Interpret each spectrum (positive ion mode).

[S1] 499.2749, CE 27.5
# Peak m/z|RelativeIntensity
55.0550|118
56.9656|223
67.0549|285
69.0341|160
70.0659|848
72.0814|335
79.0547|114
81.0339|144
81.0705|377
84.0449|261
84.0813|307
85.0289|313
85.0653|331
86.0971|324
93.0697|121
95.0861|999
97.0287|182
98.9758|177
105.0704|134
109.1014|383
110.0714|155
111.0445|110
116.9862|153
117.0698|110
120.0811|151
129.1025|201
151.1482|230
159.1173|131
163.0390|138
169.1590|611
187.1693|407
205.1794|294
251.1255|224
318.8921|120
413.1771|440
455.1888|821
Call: Low-mass fragments fit 169.1590 C11H21O+, 159.1173 C12H15+, 151.1482 C11H19+, 129.1025 C6H13N2O+, 120.0811 C8H10N+, 117.0698 C9H9+, 111.0445 C6H7O2+, 110.0714 C5H8N3+, 109.1014 C8H13+, 105.0704 C8H9+, 97.0287 C5H5O2+, 95.0861 C7H11+, 93.0697 C7H9+, 86.0971 C5H12N+, 85.0653 C5H9O+, 85.0289 C4H5O2+, 84.0813 C5H10N+, 84.0449 C4H6NO+, 81.0705 C6H9+, 81.0339 C5H5O+, 79.0547 C6H7+, 72.0814 C4H10N+, 69.0341 C4H5O+. Often a marker: 120.0811 (phenylalanine immonium), 110.0714 (histidine immonium), 86.0971 (leucine or isoleucine immonium); isomers are possible. Formula: undetermined. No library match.

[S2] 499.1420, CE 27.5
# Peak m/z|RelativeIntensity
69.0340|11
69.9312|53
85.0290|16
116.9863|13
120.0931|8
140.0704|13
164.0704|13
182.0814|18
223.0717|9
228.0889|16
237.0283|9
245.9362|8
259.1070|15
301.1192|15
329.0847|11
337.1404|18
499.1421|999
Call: Low-mass fragments fit 85.0290 C4H5O2+, 69.0340 C4H5O+. Formula: undetermined. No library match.

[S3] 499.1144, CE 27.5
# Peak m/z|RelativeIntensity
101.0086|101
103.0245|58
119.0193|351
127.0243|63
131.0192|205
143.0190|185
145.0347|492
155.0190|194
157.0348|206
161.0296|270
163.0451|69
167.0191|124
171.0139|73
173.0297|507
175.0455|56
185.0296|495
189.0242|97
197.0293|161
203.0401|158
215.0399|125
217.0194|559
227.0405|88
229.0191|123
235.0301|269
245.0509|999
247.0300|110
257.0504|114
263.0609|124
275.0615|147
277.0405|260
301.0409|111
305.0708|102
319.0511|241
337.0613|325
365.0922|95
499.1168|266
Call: Mass differences fit C6H10O5 to 337.0613, C6H12O6 to 319.0511. Formula candidates: C22H24N2NaO8S+ 0.14. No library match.

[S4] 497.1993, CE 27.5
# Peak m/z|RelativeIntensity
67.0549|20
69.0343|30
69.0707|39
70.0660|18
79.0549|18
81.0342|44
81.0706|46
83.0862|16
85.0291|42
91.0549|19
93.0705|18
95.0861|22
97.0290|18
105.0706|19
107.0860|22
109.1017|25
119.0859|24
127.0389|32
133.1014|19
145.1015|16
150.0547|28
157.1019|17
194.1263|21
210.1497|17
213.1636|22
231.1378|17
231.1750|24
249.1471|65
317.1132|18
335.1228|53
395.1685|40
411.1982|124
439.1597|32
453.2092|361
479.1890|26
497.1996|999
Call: Tentative composition C22H34NaO11+. (p = 0.79).
Peak formulas, by exact mass: 67.0549 C5H7+ | 69.0343 C4H5O+ | 69.0707 C5H9+ | 79.0549 C6H7+ | 81.0342 C5H5O+ | 81.0706 C6H9+ | 83.0862 C6H11+ | 85.0291 C4H5O2+ | 91.0549 C7H7+ | 93.0705 C7H9+ | 95.0861 C7H11+ | 97.0290 C5H5O2+ | 105.0706 C8H9+ | 107.0860 C8H11+ | 109.1017 C8H13+ | 119.0859 C9H11+ | 127.0389 C6H7O3+ | 133.1014 C10H13+ | 145.1015 C11H13+ | 157.1019 C12H13+ | 213.1636 C16H21+ | 231.1378 C15H19O2+ | 231.1750 C16H23O+ | 249.1471 C13H22NaO3+ | 395.1685 C18H28NaO8+ (loss of C4H6O3) | 453.2092 C21H34NaO9+ (loss of CO2) | 479.1890 C22H32NaO10+ (loss of H2O) | 497.1996 C22H34NaO11+ precursor

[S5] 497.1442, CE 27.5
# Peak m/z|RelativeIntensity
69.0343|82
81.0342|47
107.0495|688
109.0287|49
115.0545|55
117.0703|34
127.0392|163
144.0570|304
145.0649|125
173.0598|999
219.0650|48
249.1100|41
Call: Formula candidates: C26H25O10+ 0.89. Assuming C26H25O10+: peaks explained: 219.0650 C12H11O4+, 173.0598 C11H9O2+, 145.0649 C10H9O+, 127.0392 C6H7O3+, 115.0545 C9H7+, 109.0287 C6H5O2+, 107.0495 C7H7O+, 81.0342 C5H5O+, 69.0343 C4H5O+. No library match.

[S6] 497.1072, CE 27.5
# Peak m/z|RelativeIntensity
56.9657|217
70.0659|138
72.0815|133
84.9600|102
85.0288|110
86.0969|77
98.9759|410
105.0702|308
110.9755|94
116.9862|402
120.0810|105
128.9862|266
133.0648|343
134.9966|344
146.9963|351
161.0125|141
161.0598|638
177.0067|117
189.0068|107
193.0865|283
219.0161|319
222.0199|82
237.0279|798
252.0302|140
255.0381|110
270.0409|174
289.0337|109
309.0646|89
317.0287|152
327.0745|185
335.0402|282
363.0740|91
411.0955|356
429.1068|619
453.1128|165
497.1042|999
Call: Low-mass fragments fit 133.0648 C9H9O+, 120.0810 C8H10N+, 105.0702 C8H9+, 86.0969 C5H12N+, 85.0288 C4H5O2+. Formula: undetermined. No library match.

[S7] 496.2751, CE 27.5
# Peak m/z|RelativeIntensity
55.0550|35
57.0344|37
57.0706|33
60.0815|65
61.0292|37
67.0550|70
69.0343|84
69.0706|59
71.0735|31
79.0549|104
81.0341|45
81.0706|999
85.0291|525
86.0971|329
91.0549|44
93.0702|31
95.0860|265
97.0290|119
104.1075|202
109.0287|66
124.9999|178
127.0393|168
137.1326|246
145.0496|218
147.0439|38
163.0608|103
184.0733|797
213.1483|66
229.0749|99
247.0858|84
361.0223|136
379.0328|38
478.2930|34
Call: Low-mass fragments fit 163.0608 C6H11O5+, 145.0496 C6H9O4+, 137.1326 C10H17+, 127.0393 C6H7O3+, 109.0287 C6H5O2+, 104.1075 C5H14NO+, 97.0290 C5H5O2+, 95.0860 C7H11+, 86.0971 C5H12N+, 85.0291 C4H5O2+. Often a marker: 104.1075 (choline), 85.0291 (the acylcarnitine marker); isomers are possible. Formula: undetermined. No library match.

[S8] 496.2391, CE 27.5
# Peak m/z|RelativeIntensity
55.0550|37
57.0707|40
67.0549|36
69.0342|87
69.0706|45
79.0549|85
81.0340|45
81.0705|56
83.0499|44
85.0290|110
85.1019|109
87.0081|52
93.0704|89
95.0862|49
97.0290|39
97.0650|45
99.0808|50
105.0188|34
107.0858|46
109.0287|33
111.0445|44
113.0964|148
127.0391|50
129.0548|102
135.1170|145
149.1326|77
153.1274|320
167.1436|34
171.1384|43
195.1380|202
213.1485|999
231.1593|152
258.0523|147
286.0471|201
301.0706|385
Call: Tentative composition C21H38NO12+. (p = 0.69).
Peak formulas, by exact mass: 57.0707 C4H9+ | 69.0342 C4H5O+ | 69.0706 C5H9+ | 79.0549 C6H7+ | 81.0340 C5H5O+ | 81.0705 C6H9+ | 83.0499 C5H7O+ | 85.0290 C4H5O2+ | 85.1019 C6H13+ | 87.0081 C3H3O3+ | 93.0704 C7H9+ | 95.0862 C7H11+ | 97.0650 C6H9O+ | 99.0808 C6H11O+ | 107.0858 C8H11+ | 111.0445 C6H7O2+ | 113.0964 C7H13O+ | 127.0391 C6H7O3+ | 129.0548 C6H9O3+ | 135.1170 C10H15+ | 149.1326 C11H17+ | 153.1274 C10H17O+ | 171.1384 C10H19O2+ | 195.1380 C12H19O2+ | 213.1485 C12H21O3+ | 231.1593 C12H23O4+ | 258.0523 C14H10O5+•

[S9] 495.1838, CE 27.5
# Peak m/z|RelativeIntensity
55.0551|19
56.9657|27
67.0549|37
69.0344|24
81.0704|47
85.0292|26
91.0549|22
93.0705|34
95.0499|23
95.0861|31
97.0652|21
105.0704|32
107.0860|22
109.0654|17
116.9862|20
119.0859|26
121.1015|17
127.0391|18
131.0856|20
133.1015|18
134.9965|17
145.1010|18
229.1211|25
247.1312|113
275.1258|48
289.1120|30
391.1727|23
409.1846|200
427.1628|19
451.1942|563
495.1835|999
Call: Mass differences fit CO2 to 451.1942, C3H2O3 to 409.1846. Low-mass fragments fit 105.0704 C8H9+, 95.0861 C7H11+, 93.0705 C7H9+, 81.0704 C6H9+. Formula candidates: C22H32NaO11+ 0.33. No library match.

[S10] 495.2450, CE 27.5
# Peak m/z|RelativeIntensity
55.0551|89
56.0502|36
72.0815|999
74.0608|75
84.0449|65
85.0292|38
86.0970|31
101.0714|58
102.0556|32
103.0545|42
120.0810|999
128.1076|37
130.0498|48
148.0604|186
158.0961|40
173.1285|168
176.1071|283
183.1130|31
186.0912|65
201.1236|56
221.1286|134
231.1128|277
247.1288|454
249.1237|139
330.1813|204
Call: Low-mass fragments fit 173.1285 C8H17N2O2+, 120.0810 C8H10N+, 101.0714 C4H9N2O+, 84.0449 C4H6NO+. Often a marker: 120.0810 (phenylalanine immonium); isomers are possible. Formula: undetermined. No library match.

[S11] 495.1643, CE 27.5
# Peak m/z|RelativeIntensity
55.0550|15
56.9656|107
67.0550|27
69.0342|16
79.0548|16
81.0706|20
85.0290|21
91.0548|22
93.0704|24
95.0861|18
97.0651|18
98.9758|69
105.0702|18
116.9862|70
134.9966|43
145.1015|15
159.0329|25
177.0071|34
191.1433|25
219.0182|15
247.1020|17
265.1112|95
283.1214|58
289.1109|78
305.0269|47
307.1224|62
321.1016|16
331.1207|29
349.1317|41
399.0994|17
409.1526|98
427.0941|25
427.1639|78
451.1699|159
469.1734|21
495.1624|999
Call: Low-mass fragments fit 145.1015 C11H13+, 105.0702 C8H9+, 97.0651 C6H9O+, 95.0861 C7H11+, 93.0704 C7H9+, 91.0548 C7H7+, 85.0290 C4H5O2+, 79.0548 C6H7+. Formula: undetermined. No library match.

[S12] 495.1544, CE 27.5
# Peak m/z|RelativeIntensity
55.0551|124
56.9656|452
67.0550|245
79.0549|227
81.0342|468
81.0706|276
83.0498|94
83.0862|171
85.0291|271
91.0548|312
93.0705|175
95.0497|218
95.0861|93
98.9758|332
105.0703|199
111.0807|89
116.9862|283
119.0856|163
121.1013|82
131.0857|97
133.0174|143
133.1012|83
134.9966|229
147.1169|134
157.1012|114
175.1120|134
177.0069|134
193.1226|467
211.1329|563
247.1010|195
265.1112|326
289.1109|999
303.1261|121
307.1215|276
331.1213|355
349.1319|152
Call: Low-mass fragments fit 157.1012 C12H13+, 147.1169 C11H15+, 133.1012 C10H13+, 131.0857 C10H11+, 121.1013 C9H13+, 119.0856 C9H11+, 111.0807 C7H11O+, 105.0703 C8H9+, 95.0861 C7H11+, 95.0497 C6H7O+, 93.0705 C7H9+, 91.0548 C7H7+, 85.0291 C4H5O2+, 83.0862 C6H11+, 83.0498 C5H7O+. Often a marker: 91.0548 (benzyl or tropylium); isomers are possible. Formula: undetermined. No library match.

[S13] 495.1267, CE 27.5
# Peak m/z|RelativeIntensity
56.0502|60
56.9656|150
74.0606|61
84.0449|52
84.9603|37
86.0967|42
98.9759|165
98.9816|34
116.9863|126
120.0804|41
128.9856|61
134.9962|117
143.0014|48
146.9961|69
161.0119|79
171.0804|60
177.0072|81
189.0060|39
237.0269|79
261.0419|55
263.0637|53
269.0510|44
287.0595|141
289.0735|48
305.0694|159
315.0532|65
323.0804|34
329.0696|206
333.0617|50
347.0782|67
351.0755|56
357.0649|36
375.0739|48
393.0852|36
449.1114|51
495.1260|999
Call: Low-mass fragments fit 171.0804 C12H11O+, 86.0967 C5H12N+, 84.0449 C4H6NO+, 74.0606 C3H8NO+. Often a marker: 86.0967 (leucine or isoleucine immonium), 84.0449 (glutamate or glutamine fragment); isomers are possible. Formula: undetermined. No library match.

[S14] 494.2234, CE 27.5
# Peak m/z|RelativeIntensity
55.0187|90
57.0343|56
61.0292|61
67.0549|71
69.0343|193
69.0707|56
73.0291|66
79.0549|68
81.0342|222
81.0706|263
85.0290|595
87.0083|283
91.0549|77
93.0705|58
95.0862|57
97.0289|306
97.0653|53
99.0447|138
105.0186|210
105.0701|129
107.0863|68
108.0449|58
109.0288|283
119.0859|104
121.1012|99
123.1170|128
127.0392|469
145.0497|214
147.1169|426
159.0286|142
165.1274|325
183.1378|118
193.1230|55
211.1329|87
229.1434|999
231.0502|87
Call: Ion C21H36NO12+, likely [M+NH4]+ of C21H32O12; structure open. (p = 0.85).
Peak formulas, by exact mass: 55.0187 C3H3O+ | 57.0343 C3H5O+ | 61.0292 C2H5O2+ | 67.0549 C5H7+ | 69.0343 C4H5O+ | 69.0707 C5H9+ | 73.0291 C3H5O2+ | 79.0549 C6H7+ | 81.0342 C5H5O+ | 81.0706 C6H9+ | 85.0290 C4H5O2+ | 87.0083 C3H3O3+ | 91.0549 C7H7+ | 93.0705 C7H9+ | 95.0862 C7H11+ | 97.0289 C5H5O2+ | 97.0653 C6H9O+ | 99.0447 C5H7O2+ | 105.0186 C3H5O4+ | 105.0701 C8H9+ | 107.0863 C8H11+ | 109.0288 C6H5O2+ | 119.0859 C9H11+ | 121.1012 C9H13+ | 123.1170 C9H15+ | 127.0392 C6H7O3+ | 145.0497 C6H9O4+ | 147.1169 C11H15+ | 159.0286 C6H7O5+ | 165.1274 C11H17O+ | 183.1378 C11H19O2+ | 193.1230 C12H17O2+ | 211.1329 C12H19O3+ | 229.1434 C12H21O4+ | 231.0502 C9H11O7+

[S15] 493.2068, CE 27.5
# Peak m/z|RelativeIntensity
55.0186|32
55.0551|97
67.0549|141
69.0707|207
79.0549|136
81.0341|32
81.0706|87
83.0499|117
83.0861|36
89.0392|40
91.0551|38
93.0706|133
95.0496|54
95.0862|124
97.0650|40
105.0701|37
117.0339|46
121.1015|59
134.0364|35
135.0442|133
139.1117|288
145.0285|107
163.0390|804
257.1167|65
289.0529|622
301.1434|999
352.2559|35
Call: Tentative composition C25H33O10+. (p = 0.81).
Peak formulas, by exact mass: 55.0551 C4H7+ | 67.0549 C5H7+ | 69.0707 C5H9+ | 79.0549 C6H7+ | 81.0706 C6H9+ | 83.0499 C5H7O+ | 89.0392 C7H5+ | 93.0706 C7H9+ | 95.0496 C6H7O+ | 95.0862 C7H11+ | 97.0650 C6H9O+ | 117.0339 C8H5O+ | 121.1015 C9H13+ | 135.0442 C8H7O2+ | 139.1117 C9H15O+ | 145.0285 C9H5O2+ | 163.0390 C9H7O3+ | 301.1434 C18H21O4+ (loss of C7H12O6)

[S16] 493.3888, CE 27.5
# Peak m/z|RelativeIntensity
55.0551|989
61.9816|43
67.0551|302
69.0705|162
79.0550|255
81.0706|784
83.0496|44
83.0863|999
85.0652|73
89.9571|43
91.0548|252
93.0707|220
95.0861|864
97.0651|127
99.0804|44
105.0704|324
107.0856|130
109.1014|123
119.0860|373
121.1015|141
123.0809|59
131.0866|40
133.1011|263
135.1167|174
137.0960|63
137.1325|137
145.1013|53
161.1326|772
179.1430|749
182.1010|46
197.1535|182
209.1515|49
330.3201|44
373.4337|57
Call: Tentative composition C30H53O5+. (p = 0.69).
Peak formulas, by exact mass: 55.0551 C4H7+ | 67.0551 C5H7+ | 69.0705 C5H9+ | 79.0550 C6H7+ | 81.0706 C6H9+ | 83.0496 C5H7O+ | 83.0863 C6H11+ | 85.0652 C5H9O+ | 91.0548 C7H7+ | 93.0707 C7H9+ | 95.0861 C7H11+ | 97.0651 C6H9O+ | 99.0804 C6H11O+ | 105.0704 C8H9+ | 107.0856 C8H11+ | 109.1014 C8H13+ | 119.0860 C9H11+ | 121.1015 C9H13+ | 123.0809 C8H11O+ | 131.0866 C10H11+ | 133.1011 C10H13+ | 135.1167 C10H15+ | 137.0960 C9H13O+ | 137.1325 C10H17+ | 145.1013 C11H13+ | 161.1326 C12H17+ | 179.1430 C12H19O+ | 197.1535 C12H21O2+

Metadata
Source given for the study: Taraxacum mongolicum
MS platform: Q Exactive
Title: Reference metabolome of Taraxacum mongolicum, several tissues, redundant spectra removed
